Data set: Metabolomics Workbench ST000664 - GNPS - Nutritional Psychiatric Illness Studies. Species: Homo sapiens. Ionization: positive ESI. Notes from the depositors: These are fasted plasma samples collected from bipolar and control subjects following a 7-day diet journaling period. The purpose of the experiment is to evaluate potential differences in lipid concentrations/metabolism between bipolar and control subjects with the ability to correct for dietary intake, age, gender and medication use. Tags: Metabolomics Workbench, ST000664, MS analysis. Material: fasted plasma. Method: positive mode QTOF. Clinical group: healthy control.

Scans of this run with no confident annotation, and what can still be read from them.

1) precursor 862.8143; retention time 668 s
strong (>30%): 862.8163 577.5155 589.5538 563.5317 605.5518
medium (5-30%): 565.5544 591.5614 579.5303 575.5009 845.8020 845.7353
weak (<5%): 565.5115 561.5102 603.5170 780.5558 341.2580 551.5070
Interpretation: Tentative composition C55H108NO5+. This scan alone may not settle the call.
Peak formulas, by exact mass: m/z 565.5544 C37H73O3+; m/z 589.5538 C39H73O3+; m/z 605.5518 C39H73O4+; m/z 845.8020 C55H105O5+ (loss of NH3); m/z 862.8163 C55H108NO5+ (precursor)

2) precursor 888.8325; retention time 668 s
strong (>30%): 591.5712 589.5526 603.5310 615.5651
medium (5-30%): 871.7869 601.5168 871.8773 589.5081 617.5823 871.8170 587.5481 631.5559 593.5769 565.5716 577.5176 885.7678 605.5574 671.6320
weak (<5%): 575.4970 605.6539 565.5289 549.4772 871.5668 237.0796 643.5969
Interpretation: Likely formula C57H106O5 ([M+NH4]+, ion C57H110NO5+). This scan alone may not settle the call.
Peak formulas, by exact mass: m/z 577.5176 C37H69O4+; m/z 589.5081 C37H67NO4+•; m/z 589.5526 C39H73O3+; m/z 591.5712 C39H75O3+; m/z 671.6320 C45H83O3+; m/z 871.8170 C57H107O5+ (loss of NH3)

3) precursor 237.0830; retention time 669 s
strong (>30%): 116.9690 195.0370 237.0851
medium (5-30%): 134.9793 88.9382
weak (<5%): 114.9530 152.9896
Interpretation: Probably not a sample metabolite as such: calcium adduct ion, CaC8H21O3S+.
